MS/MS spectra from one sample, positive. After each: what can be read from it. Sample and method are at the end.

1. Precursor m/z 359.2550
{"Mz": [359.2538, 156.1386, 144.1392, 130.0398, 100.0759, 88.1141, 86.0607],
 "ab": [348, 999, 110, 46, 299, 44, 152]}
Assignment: Ranked ion formulas (unconfirmed): C18H35N2O5+ (84% of fragment height). The first would be C18H34N2O5 as [M+H]+. Under C18H35N2O5+: main product ions: 156.1386 C9H18NO+, 144.1392 C8H18NO+, 100.0759 C5H10NO+, 86.0607 C4H8NO+. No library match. It comes off at 1.0 min.

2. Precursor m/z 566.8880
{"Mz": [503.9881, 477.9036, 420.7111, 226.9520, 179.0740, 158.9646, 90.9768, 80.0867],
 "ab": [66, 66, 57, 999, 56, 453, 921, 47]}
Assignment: Reads as inorganic or metal-containing ion. It comes off at 11.1 min.

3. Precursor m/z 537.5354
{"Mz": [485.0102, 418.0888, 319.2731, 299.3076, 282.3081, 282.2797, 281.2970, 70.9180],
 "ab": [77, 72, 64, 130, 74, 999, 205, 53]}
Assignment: [M+H]+ of C34H68N2O2; probably N-[2-(hexadecanoylamino)ethyl]hexadecanamide, CCCCCCCCCCCCCCCC(=O)NCCNC(=O)CCCCCCCCCCCCCCC or a near isomer. It comes off at 10.5 min.
Ranked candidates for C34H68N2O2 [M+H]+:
  N-[2-(hexadecanoylamino)ethyl]hexadecanamide, CCCCCCCCCCCCCCCC(=O)NCCNC(=O)CCCCCCCCCCCCCCC (71%)
  2-hexyl-N-[2-(2-hexyldecanoylamino)ethyl]decanamide, CCCCCCCCC(CCCCCC)C(=O)NCCNC(=O)C(CCCCCC)CCCCCCCC (4%)
  other (25%)
Peak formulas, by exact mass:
  281.2970 C18H37N2+
  282.2797 C18H36NO+
  299.3076 C18H39N2O+

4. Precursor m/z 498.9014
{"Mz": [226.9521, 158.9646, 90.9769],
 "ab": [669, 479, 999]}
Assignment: Reads as salt cluster ion (C7H3O10F6Na6+). It comes off at 11.1 min.

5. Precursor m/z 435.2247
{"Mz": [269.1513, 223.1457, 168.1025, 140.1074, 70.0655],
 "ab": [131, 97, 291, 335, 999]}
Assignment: Fragments with one fitting formula: 70.0655 C4H8N+. Ranked ion formulas (unconfirmed): C21H31N4O6+ (100% of fragment height). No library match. It comes off at 4.8 min.

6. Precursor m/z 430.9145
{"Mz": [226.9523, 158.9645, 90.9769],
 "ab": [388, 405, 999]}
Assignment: Reads as salt cluster ion (C6H6O12Na7+). It comes off at 0.3 min.

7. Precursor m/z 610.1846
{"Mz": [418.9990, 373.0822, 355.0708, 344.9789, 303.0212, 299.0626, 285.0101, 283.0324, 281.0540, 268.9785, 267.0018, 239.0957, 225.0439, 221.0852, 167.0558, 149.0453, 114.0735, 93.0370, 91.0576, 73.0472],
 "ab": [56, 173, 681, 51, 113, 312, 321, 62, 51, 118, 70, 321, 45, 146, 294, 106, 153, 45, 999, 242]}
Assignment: Reads as siloxane background ion. It comes off at 10.8 min.

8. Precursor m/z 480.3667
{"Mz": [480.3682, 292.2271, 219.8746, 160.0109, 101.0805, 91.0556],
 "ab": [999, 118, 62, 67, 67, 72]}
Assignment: The ion is C26H51NNaO5+. Another ion of the same compound would help confirm this. It comes off at 9.8 min.

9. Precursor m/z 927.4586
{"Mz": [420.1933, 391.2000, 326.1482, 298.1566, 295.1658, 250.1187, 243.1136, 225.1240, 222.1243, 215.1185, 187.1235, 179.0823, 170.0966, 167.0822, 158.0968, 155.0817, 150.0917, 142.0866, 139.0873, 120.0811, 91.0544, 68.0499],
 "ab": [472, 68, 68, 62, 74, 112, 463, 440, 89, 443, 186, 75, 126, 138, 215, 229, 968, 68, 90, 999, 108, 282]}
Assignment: Fragments with one fitting formula: 170.0966 C12H12N+, 158.0968 C11H12N+, 139.0873 C7H11N2O+, 120.0811 C8H10N+, 91.0544 C7H7+, 68.0499 C4H6N+. No formula scored well. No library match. It comes off at 4.7 min.

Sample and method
Source: Cyanobacteria
Acquired on: Q Exactive
Sample: method: Q Exactive positive, data-dependent top 17
Title: Cyanobacteria 2286 metabolomics on Q Exactive
